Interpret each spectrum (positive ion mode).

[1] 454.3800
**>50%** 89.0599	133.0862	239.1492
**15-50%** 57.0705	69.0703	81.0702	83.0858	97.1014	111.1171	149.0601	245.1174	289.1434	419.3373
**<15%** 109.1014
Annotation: Low-mass fragments fit 111.1171 C8H15+, 109.1014 C8H13+, 97.1014 C7H13+, 89.0599 C4H9O2+, 83.0858 C6H11+, 81.0702 C6H9+, 69.0703 C5H9+, 57.0705 C4H9+. Commonly read as 89.0599 (polyethylene glycol unit), though other structures fit. Observed at 3.5 min.

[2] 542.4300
**>50%** 89.0600 [C4H9O2+]	133.0862 [C6H13O3+]
**15-50%** 69.0704 [C5H9+]	83.0858 [C6H11+]	97.1014 [C7H13+]	111.1171 [C8H15+]	177.1126 [C8H17O4+]	327.2018 [C14H31O8+]
**<15%** 59.0497 [C3H7O+]	81.0703 [C6H9+]	95.0857 [C7H11+]	109.1014 [C8H13+]	125.0964 [C8H13O+]	507.3902 [C27H55O8+ loss of H2O + NH3]
Annotation: C27H60NO9+; most likely C27H56O9 as [M+NH4]+. No structure assigned. Likely class: Organooxygen compounds. (p = 0.95). Observed at 3.5 min.
Ranked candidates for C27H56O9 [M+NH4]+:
- CCCCCCCCCCCC(O)COCCOCCOCCOCCOCCOCCOCCO (in silico): 0.09
- CCCCCCCCCCCCOCOCCOCCOCCOCCOCCOCCOCCO: 0.05
- not listed: 0.86

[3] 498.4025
**>50%** 89.0599 [C4H9O2+]	133.0862 [C6H13O3+]
**15-50%** 69.0703 [C5H9+]	83.0858 [C6H11+]	95.0857 [C7H11+]	97.1014 [C7H13+]	111.1171 [C8H15+]	177.1125 [C8H17O4+]	283.1753 [C12H27O7+]	463.3635 [C25H51O7+ loss of H2O + NH3]
**<15%** 57.0705 [C4H9+]	81.0702 [C6H9+]	109.1013 [C8H13+]	233.0788
Annotation: Tentatively CCCCCCCCCCCOCCOCCOCCOCCOCCOCCOCCO or a related isomer (C25H52O8, [M+NH4]+). (p = 0.52). Observed at 3.5 min.
Ranked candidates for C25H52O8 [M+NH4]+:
- CCCCCCCCCCCC(O)COCCOCCOCCOCCOCCOCCO (in silico): 0.10
- CCCCCCCCCCCOCCOCCOCCOCCOCCOCCOCCO: 0.04
- not listed: 0.86

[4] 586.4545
**>50%** 89.0600 [C4H9O2+]	133.0862 [C6H13O3+]
**15-50%** 69.0703 [C5H9+]	83.0858 [C6H11+]	97.1014 [C7H13+]	111.1170 [C8H15+]	177.1127 [C8H17O4+]
**<15%** 55.0548 [C4H7+]	57.0705 [C4H9+]	81.0702 [C6H9+]	95.0857 [C7H11+]	109.1014 [C8H13+]	125.0964 [C8H13O+]	371.2283 [C16H35O9+]
Annotation: Tentatively CCCCCCCCCCCOCCOCCOCCOCCOCCOCCOCCOCCOCCO or a related isomer (C29H60O10, [M+NH4]+). (p = 0.52). Observed at 3.5 min.
Ranked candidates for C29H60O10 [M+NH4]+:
- CCCCCCCCCCCC(O)COCCOCCOCCOCCOCCOCCOCCOCCO (in silico): 0.11
- CCCCCCCCCCCOCCOCCOCCOCCOCCOCCOCCOCCOCCO: 0.05
- not listed: 0.84

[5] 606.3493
**>50%** 125.0963 [C8H13O+]	227.1283 [C12H19O4+]
**15-50%** 83.0858 [C6H11+]	97.1014 [C7H13+]	171.1018 [C9H15O3+]	175.0968 [C8H15O4+]	189.1124 [C9H17O4+]	213.1125 [C11H17O4+]	383.2069 [C20H31O7+]	401.2176 [C20H33O8+]	415.2331 [C21H35O8+]
**<15%** 111.0806 [C7H11O+]	153.0913 [C9H13O2+]	397.2228 [C21H33O7+]
Annotation: Tentative composition C29H52NO12+. Observed at 3.5 min.

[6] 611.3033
**>50%** 211.0944 [C9H16NaO4+]	611.3035 [precursor]
**15-50%** 83.0858 [C6H11+]	97.1015 [C7H13+]	125.0963 [C8H13O+]	197.0789 [C8H14NaO4+]	227.1284 [C12H19O4+]	423.1984 [C20H32NaO8+]	437.2154
**<15%** 89.0600 [C4H9O2+]	107.0857 [C8H11+]	111.0805 [C7H11O+]	189.1125 [C9H17O4+]	213.1121 [C11H17O4+]
Annotation: Tentative composition C29H48NaO12+. Observed at 3.5 min.

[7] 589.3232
**>50%** 125.0963 [C8H13O+]	189.1124 [C9H17O4+]	227.1282 [C12H19O4+]
**15-50%** 83.0858 [C6H11+]	97.1014 [C7H13+]	107.0856 [C8H11+]	111.0806 [C7H11O+]	153.0913 [C9H13O2+]	175.0971 [C8H15O4+]	213.1124 [C11H17O4+]	245.1384 [C12H21O5+]	383.2068 [C20H31O7+]	401.2177 [C20H33O8+]	415.2339 [C21H35O8+]
Annotation: Tentative composition C29H49O12+. Observed at 3.5 min.

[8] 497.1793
**>50%** 89.0599 [C4H9O2+]	497.1788 [precursor]
**15-50%** 69.0703 [C5H9+]	83.0859 [C6H11+]	97.1014 [C7H13+]	111.1171 [C8H15+]	133.0862 [C6H13O3+]	283.1753	463.3642
**<15%** 81.0701 [C6H9+]	95.0858 [C7H11+]	109.1014 [C8H13+]	129.0525 [C4H10NaO3+]	177.1127 [C8H17O4+]
Annotation: C25H30NaO9+; most likely C25H30O9 as [M+Na]+. No structure assigned. This scan alone may not settle the call. (p = 0.81). Observed at 3.5 min.

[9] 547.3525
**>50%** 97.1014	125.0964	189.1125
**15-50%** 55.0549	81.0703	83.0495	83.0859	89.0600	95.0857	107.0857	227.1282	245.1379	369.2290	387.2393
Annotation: Low-mass fragments fit 107.0857 C8H11+, 97.1014 C7H13+, 95.0857 C7H11+, 89.0600 C4H9O2+, 83.0859 C6H11+, 83.0495 C5H7O+, 81.0703 C6H9+, 55.0549 C4H7+. Commonly read as 89.0600 (polyethylene glycol unit), though other structures fit. Observed at 3.5 min.

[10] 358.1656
**>50%** 149.0601 [C9H9O2+]
**15-50%** 69.0703 [C5H9+]	81.0702 [C6H9+]	95.0858 [C7H11+]	99.0807 [C6H11O+]	105.0337 [C7H5O+]	107.0858 [C8H11+]	121.1013 [C9H13+]	123.0807 [C8H11O+]	125.0962 [C8H13O+]	143.0706 [C7H11O3+]	181.1226 [C11H17O2+]	277.2164	305.2108
Annotation: Tentative composition C20H24NO5+. (p = 0.56). Observed at 3.6 min.

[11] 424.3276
**>50%** 57.0341 [C3H5O+]
**15-50%** 59.0497 [C3H7O+]	81.0702 [C6H9+]	99.0807 [C6H11O+]	115.0755 [C6H11O2+]	149.0602 [C9H9O2+]	157.1227 [C9H17O2+]	163.0755 [C10H11O2+]
**<15%** 69.0703 [C5H9+]	89.0600 [C4H9O2+]	95.0856 [C7H11+]	107.0856 [C8H11+]	109.1015 [C8H13+]	125.0963 [C8H13O+]
Annotation: C21H46NO7+; most likely C21H42O7 as [M+NH4]+. No structure assigned. (p = 0.88). Observed at 3.6 min.
Ranked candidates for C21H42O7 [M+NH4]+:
- C=CCOCC(C)OCC(C)OCC(C)OCC(C)OCC(C)OCC(C)O: 0.43
- 1,5,9,13,17,21,25-heptaoxacyclooctacosane, C1COCCCOCCCOCCCOCCCOCCCOCCCOC1: 0.08
- not listed: 0.49

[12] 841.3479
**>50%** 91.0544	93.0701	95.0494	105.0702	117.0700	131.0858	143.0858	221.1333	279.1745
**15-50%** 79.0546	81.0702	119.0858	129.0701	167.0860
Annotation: Low-mass fragments fit 143.0858 C11H11+, 131.0858 C10H11+, 129.0701 C10H9+, 119.0858 C9H11+, 117.0700 C9H9+, 105.0702 C8H9+, 93.0701 C7H9+, 91.0544 C7H7+, 81.0702 C6H9+, 79.0546 C6H7+. Commonly read as 91.0544 (benzyl or tropylium), though other structures fit. Observed at 3.6 min.

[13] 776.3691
**>50%** 279.1744 [C20H23O+]	339.1964 [C22H27O3+]
**15-50%** 91.0545 [C7H7+]	93.0701 [C7H9+]	95.0494 [C6H7O+]	117.0701 [C9H9+]	129.0702 [C10H9+]	131.0858 [C10H11+]	143.0858 [C11H11+]	167.0859 [C13H11+]	169.1015 [C13H13+]	195.1172 [C15H15+]	221.1331 [C17H17+]	280.1777
Annotation: C36H58NO17+; most likely C36H54O17 as [M+NH4]+. No structure assigned. (p = 0.85). Observed at 3.6 min.

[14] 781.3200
**>50%** 79.0546 [C6H7+]	91.0545 [C7H7+]	93.0701 [C7H9+]	95.0493 [C6H7O+]	105.0701 [C8H9+]	117.0701 [C9H9+]	129.0702 [C10H9+]	131.0857 [C10H11+]	157.1018 [C12H13+]	195.1173 [C15H15+]	279.1743 [C20H23O+]
**15-50%** 81.0701 [C6H9+]	167.0856 [C13H11+]	169.1017 [C13H13+]
Annotation: Tentative composition C36H54NaO17+. This ion alone may not settle the call. (p = 0.74). Observed at 3.6 min.

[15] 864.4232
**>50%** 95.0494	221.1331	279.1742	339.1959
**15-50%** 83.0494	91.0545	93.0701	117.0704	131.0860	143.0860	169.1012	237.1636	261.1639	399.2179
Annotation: Low-mass fragments fit 169.1012 C13H13+, 143.0860 C11H11+, 131.0860 C10H11+, 117.0704 C9H9+, 93.0701 C7H9+, 91.0545 C7H7+. Commonly read as 91.0545 (benzyl or tropylium), though other structures fit. Observed at 3.6 min.

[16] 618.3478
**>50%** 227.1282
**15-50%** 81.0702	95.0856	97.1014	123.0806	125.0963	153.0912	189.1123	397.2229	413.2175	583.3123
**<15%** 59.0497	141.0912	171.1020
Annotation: Formula candidates: C30H52NO12+ (93% of fragment height). Precursor loses H2O + NH3 to 583.3123. Low-mass fragments fit 97.1014 C7H13+, 95.0856 C7H11+, 81.0702 C6H9+, 59.0497 C3H7O+. Observed at 3.6 min.

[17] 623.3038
**>50%** 209.0789 [C9H14NaO4+]	623.3038 [precursor]
**15-50%** 81.0703 [C6H9+]	97.1015 [C7H13+]	107.0857 [C8H11+]	123.0807 [C8H11O+]	125.0963 [C8H13O+]	185.1327 [C14H17+]	189.1125 [C9H17O4+]	199.1332 [C11H19O3+]	211.0945 [C9H16NaO4+]	227.1284 [C12H19O4+]	435.1992	437.2144 [C21H34NaO8+]
Annotation: Tentative composition C30H48NaO12+. (p = 0.58). Observed at 3.6 min.

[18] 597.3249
**>50%** 597.3245 [precursor]
**15-50%** 97.1014 [C7H13+]	125.0964 [C8H13O+]	211.0944 [C9H16NaO4+]	227.1282 [C12H19O4+]	409.2200 [C20H34NaO7+]
**<15%** 83.0857 [C6H11+]	89.0599 [C4H9O2+]	107.0857 [C8H11+]	133.0863 [C6H13O3+]	183.0998 [C8H16NaO3+]	189.1126 [C9H17O4+]	410.2228	437.2152 [C21H34NaO8+]
Annotation: Tentative composition C29H50NaO11+. Observed at 3.6 min.

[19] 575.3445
**>50%** 97.1014 [C7H13+]	125.0963 [C8H13O+]	189.1124 [C9H17O4+]	227.1283 [C12H19O4+]
**15-50%** 55.0548 [C4H7+]	83.0858 [C6H11+]	101.0711	107.0857 [C8H11+]	153.0913 [C9H13O2+]	171.1019 [C9H15O3+]	245.1385 [C12H21O5+]	369.2279 [C20H33O6+]	387.2385 [C20H35O7+]	415.2331 [C21H35O8+]
Annotation: Tentative composition C29H51O11+. Observed at 3.6 min.

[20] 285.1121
**>50%** 149.0600 [C9H9O2+]
**15-50%** 91.0544 [C7H7+]	105.0337 [C7H5O+]	163.0757 [C10H11O2+]	268.2636
**<15%** 150.0634	164.0791
Annotation: [M+H]+ of C17H16O4; best candidate, uncertain: 2-(2-phenylacetyl)oxyethyl benzoate, O=C(Cc1ccccc1)OCCOC(=O)c1ccccc1. Likely class: Benzene and substituted derivatives. (p = 0.52). Observed at 3.6 min.
Ranked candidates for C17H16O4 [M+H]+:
- 2-(2-phenylacetyl)oxyethyl benzoate, O=C(Cc1ccccc1)OCCOC(=O)c1ccccc1: 0.52
- not listed: 0.48

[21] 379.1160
**>50%** 379.1161 [precursor]
**<15%** 57.0705 [C4H9+]	69.0704 [C5H9+]	81.0703 [C6H9+]	95.0856 [C7H11+]	105.0337 [C7H5O+]	109.1014 [C8H13+]	125.0961 [C8H13O+]	127.1121 [C8H15O+]	143.0705 [C7H11O3+]	149.0602 [C9H9O2+]	163.0755 [C10H11O2+]	201.1481	343.2121
Annotation: C20H20NaO6+; most likely C20H20O6 as [M+Na]+. No structure assigned. This scan alone may not settle the call. (p = 0.70). Observed at 3.6 min.
Ranked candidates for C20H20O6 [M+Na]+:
- Pluviatilol, COc1cc(C2OCC3C(c4ccc5c(c4)OCO5)OCC23)ccc1O: 0.12
- not listed: 0.88

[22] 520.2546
**>50%** 149.0600 [C9H9O2+]	163.0757 [C10H11O2+]
**15-50%** 59.0497 [C3H7O+]	89.0599 [C4H9O2+]	105.0337 [C7H5O+]	117.0912 [C6H13O2+]	149.0237 [C8H5O3+]	193.0862 [C11H13O3+]
**<15%** 81.0702 [C6H9+]	95.0857 [C7H11+]	109.1015 [C8H13+]	125.0965 [C8H13O+]	150.0634	164.0792
Annotation: Tentative composition C27H38NO9+. (p = 0.56). Observed at 3.6 min.

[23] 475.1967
**>50%** 149.0601 [C9H9O2+]	163.0757 [C10H11O2+]
**15-50%** 59.0497 [C3H7O+]	105.0337 [C7H5O+]	149.0238 [C8H5O3+]
**<15%** 89.0599 [C4H9O2+]	117.0912 [C6H13O2+]	150.0634	164.0792	193.0863 [C11H13O3+]
Annotation: Tentatively O=C(OCCOCCOCCOCCOCCOC(=O)c1ccccc1)C(=O)c1ccccc1 or a related isomer (C25H30O9, [M+H]+). (p = 0.50). Observed at 3.6 min.
Ranked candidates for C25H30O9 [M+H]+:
- O=C(OCCOCCOCCOCCOCCOC(=O)c1ccccc1)C(=O)c1ccccc1: 0.16
- not listed: 0.84

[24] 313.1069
**>50%** 149.0601 [C9H9O2+]
**15-50%** 105.0337 [C7H5O+]
**<15%** 150.0634	277.2162
Annotation: C18H17O5+; most likely C18H16O5 as [M+H]+. No structure assigned. (p = 0.74). Observed at 3.6 min.

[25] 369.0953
**>50%** 149.0601 [C9H9O2+]	217.0478 [C10H10NaO4+]
**15-50%** 105.0337 [C7H5O+]
**<15%** 95.0857 [C7H11+]	113.0963 [C7H13O+]	141.0912 [C8H13O2+]	150.0635	163.0757 [C10H11O2+]	180.9900	181.9934	185.1175	218.0510	369.0957 [precursor]
Annotation: C18H18NaO7+; most likely C18H18O7 as [M+Na]+. No structure assigned. This ion alone may not settle the call. (p = 0.85). Observed at 3.6 min.

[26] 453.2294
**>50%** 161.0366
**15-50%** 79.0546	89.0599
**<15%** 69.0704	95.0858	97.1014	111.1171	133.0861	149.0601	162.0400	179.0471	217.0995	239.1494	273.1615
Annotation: Low-mass fragments fit 111.1171 C8H15+, 97.1014 C7H13+, 95.0858 C7H11+, 89.0599 C4H9O2+, 79.0546 C6H7+, 69.0704 C5H9+. Commonly read as 89.0599 (polyethylene glycol unit), though other structures fit. Observed at 3.6 min.

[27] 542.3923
**>50%** 101.0600 [C5H9O2+]
**15-50%** 89.0599 [C4H9O2+]	133.0862 [C6H13O3+]
**<15%** 59.0497 [C3H7O+]	69.0703 [C5H9+]	83.0858 [C6H11+]	95.0858 [C7H11+]	97.1014 [C7H13+]	102.0633	107.0857 [C8H11+]	109.1014 [C8H13+]	111.1170 [C8H15+]	125.0964 [C8H13O+]	327.2014 [C14H31O8+]
Annotation: Tentative composition C26H56NO10+. This spectrum alone may not be enough to confirm it. (p = 0.55). Observed at 3.6 min.

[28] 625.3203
**>50%** 211.0944 [C9H16NaO4+]	625.3204 [precursor]
**15-50%** 97.1014 [C7H13+]	125.0964 [C8H13O+]	189.1125 [C9H17O4+]	227.1283 [C12H19O4+]	437.2152
**<15%** 55.0549 [C4H7+]	83.0859 [C6H11+]	107.0857 [C8H11+]	171.1022 [C9H15O3+]	212.0980	228.1318	438.2173
Annotation: Tentative composition C30H50NaO12+. Observed at 3.7 min.

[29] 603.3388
**>50%** 125.0963 [C8H13O+]	189.1124 [C9H17O4+]	227.1283 [C12H19O4+]
**15-50%** 97.1014 [C7H13+]	153.0913 [C9H13O2+]	171.1019 [C9H15O3+]	397.2229 [C21H33O7+]	415.2334 [C21H35O8+]
**<15%** 55.0548 [C4H7+]	83.0858 [C6H11+]	107.0857 [C8H11+]	228.1317	245.1387 [C12H21O5+]	416.2368
Annotation: Tentative composition C30H51O12+. Observed at 3.7 min.

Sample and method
Sample origin: Homo sapiens
Mass spectrometer: Q Exactive
Extract: ethanol-water (9:1)
Time: day 1
Material: feces
Method: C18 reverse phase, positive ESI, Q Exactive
